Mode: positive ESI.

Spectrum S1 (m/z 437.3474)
strong (>30%): 437.346 [C30H45O2+ (precursor)]
medium (5-30%): 135.119 137.135 149.097 [C10H13O+] 149.136 203.145 [C14H19O+] 233.193 [C16H25O+] 277.221 287.240 [C20H31O+]
weak (<5%): 81.069 [C6H9+] 121.104 133.101 [C10H13+] 189.128 [C13H17O+] 189.167 191.183 235.170 [C15H23O2+]
Assignment: Ion formula C30H45O2+; adduct and structure open. This scan alone may not settle the call. Eluted at 533 s.
Candidates for C30H44O2 [M+H]+, with the chance of each: 7% CC1CCC2(C)CCC3(C)C(=CC(=O)C4C5(C)C=CC(=O)C(C)(C)C5CCC43C)C2C1C (in silico); 4% CC1(C)CCC2(C)CCC3(C)C(=CC(=O)C4C5(C)C=CC(=O)C(C)(C)C5CCC43C)C2C1 (in silico); 89% something else

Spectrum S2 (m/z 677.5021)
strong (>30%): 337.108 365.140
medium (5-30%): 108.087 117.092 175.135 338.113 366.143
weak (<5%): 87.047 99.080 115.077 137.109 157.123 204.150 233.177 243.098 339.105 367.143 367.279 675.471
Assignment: Ion formula probably C37H70N2NaO7+. This scan alone may not settle the call. Eluted at 539 s.

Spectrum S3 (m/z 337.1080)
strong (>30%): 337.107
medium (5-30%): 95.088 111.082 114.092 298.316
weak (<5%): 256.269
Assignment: Ion formula probably C18H18NaO5+. This scan alone may not settle the call. Eluted at 549 s.

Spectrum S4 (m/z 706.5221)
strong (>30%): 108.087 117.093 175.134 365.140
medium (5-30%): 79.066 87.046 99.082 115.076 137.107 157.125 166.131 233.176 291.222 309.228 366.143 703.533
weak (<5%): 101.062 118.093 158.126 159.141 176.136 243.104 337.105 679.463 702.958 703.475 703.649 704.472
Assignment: Ion formula probably C41H73NO6P+. Another ion of the same compound would help confirm this. Eluted at 551 s.

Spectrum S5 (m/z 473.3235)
strong (>30%): 305.134 [C17H22O3P+] 361.196 [C21H30O3P+]
medium (5-30%): 249.069 251.049 306.139 307.108 362.198 363.177 417.257 [C25H38O3P+ (loss of C4H8)] 418.261
weak (<5%): 250.075 305.091 364.182 471.325 471.373 473.325
Assignment: Ion formula probably C29H46O3P+. This scan alone may not settle the call. Eluted at 556 s.
Candidates for C29H45O3P [M+H]+, with the chance of each: 16% CC(C)(C)c1ccc(OP(C)(=O)Oc2ccc(C(C)(C)C)cc2C(C)(C)C)c(C(C)(C)C)c1; 9% bis(2,4-ditert-butylphenyl) methyl phosphite, COP(Oc1ccc(C(C)(C)C)cc1C(C)(C)C)Oc1ccc(C(C)(C)C)cc1C(C)(C)C; 7% Cc1cc(C(C)(C)C)c(OP(O)Oc2ccc(C(C)(C)C)cc2C(C)(C)C)c(C(C)(C)C)c1; 68% something else

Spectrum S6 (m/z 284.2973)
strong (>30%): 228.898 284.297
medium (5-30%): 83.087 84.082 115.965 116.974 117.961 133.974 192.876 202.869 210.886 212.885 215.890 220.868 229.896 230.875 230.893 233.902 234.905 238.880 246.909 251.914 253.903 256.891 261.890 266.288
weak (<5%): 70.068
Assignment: Likely inorganic or metal-containing ion. Eluted at 559 s.

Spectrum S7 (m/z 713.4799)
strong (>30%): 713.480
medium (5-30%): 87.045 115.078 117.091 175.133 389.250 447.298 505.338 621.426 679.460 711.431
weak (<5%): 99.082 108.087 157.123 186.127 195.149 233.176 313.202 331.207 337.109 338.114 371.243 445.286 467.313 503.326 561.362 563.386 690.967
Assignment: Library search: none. No confident formula. By mass alone: 99.082 C6H11O+, 87.045 C4H7O2+. Eluted at 560 s.

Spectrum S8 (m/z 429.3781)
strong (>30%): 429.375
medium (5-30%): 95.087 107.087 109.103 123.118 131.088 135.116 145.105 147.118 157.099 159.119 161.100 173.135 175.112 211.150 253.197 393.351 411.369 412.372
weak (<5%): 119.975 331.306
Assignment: Ion formula C29H49O2+; adduct and structure open. This scan alone may not settle the call. Eluted at 563 s.

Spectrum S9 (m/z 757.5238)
strong (>30%): 757.524 [C42H75N2NaO6P+ (precursor)]
weak (<5%): 117.092 [C6H13O2+] 157.104 175.137 186.129 [C13H16N+] 233.176 313.204 331.207 389.249 445.287 447.294 505.340 563.388 564.388 621.428 679.461 680.479 737.514 755.471
Assignment: Ion formula probably C42H75N2NaO6P+. Another ion of the same compound would help confirm this. Eluted at 565 s.

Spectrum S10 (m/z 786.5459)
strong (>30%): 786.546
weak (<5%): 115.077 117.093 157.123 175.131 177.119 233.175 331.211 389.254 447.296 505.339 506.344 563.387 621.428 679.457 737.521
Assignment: Ion formula probably C44H78NNaO7P+. Another ion of the same compound would help confirm this. Eluted at 574 s.

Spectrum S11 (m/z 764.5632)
strong (>30%): 108.087 115.076 [C6H11O2+] 117.091 [C6H13O2+] 137.107 157.124 [C9H17O2+] 175.135 233.176 [C12H25O4+]
medium (5-30%): 59.054 79.066 87.046 [C4H7O2+] 88.050 99.081 [C6H11O+] 101.098 118.096 135.102 [C6H15O3+] 158.127 159.138 [C9H19O2+] 166.129 173.119 176.137 195.151 204.155 215.169 234.179 251.190 291.216 309.234 367.279
Assignment: Ion formula probably C44H79NO7P+. This scan alone may not settle the call. Eluted at 574 s.

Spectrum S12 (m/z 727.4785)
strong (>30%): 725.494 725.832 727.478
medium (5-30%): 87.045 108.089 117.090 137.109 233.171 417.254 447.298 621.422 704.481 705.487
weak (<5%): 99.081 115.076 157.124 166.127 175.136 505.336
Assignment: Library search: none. No confident formula. By mass alone: 137.109 C8H13N2+, 87.045 C4H7O2+. Eluted at 577 s.

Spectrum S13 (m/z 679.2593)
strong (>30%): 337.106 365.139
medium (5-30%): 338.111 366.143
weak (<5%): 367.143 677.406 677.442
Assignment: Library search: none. Formula candidates: C33H43O15+, score 0.40; C31H44NaO15+, score 0.11. Eluted at 581 s.

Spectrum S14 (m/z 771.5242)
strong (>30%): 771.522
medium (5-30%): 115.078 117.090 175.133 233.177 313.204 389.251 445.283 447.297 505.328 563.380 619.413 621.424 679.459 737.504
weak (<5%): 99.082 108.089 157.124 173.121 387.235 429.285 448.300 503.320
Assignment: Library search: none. No confident formula. By mass alone: 157.124 C9H17O2+, 99.082 C6H11O+. Eluted at 582 s.

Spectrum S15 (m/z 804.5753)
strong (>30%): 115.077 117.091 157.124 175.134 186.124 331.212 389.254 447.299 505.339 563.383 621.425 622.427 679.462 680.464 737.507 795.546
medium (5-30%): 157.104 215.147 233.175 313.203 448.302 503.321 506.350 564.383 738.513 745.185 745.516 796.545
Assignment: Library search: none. No confident formula. By mass alone: 157.124 C9H17O2+, 115.077 C6H11O2+. Eluted at 585 s.

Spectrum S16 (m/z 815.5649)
strong (>30%): 815.565 [C46H81NaO8P+ (precursor)]
weak (<5%): 117.091 [C6H13O2+] 157.108 175.129 186.127 244.169 331.215 337.108 338.110 389.258 447.294 505.339 [C28H51NaO4P+] 563.379 [C31H57NaO5P+] 621.424 622.422 679.468 737.510 [C40H75NaO8P+ (loss of C6H6)] 738.515 795.542
Assignment: Ion formula probably C46H81NaO8P+. Another ion of the same compound would help confirm this. Eluted at 586 s.

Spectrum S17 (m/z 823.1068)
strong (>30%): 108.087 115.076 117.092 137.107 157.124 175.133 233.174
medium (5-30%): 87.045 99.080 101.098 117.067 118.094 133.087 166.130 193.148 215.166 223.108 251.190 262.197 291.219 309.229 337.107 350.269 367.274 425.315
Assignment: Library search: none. No confident formula. By mass alone: 157.124 C9H17O2+, 87.045 C4H7O2+. Eluted at 602 s.

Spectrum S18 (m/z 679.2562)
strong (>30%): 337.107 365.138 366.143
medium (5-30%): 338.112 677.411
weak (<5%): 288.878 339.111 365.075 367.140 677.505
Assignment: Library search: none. Formula candidates: C33H43O15+, score 0.23; C31H44NaO15+, score 0.20. Eluted at 617 s.

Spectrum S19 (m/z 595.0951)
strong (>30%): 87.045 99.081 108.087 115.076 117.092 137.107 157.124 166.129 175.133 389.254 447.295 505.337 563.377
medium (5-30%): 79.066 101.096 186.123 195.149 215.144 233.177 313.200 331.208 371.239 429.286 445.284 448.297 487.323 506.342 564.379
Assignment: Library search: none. No confident formula. By mass alone: 87.045 C4H7O2+. Eluted at 626 s.

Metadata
Species: Homo sapiens
Mass spectrometer: maXis
Preparation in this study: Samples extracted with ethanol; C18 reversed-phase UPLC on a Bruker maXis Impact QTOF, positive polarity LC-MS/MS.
Clinical group: healthy late preterm infant
Method: C18 RP-UPLC maXis Impact positive mode
Material: skin swab
MassIVE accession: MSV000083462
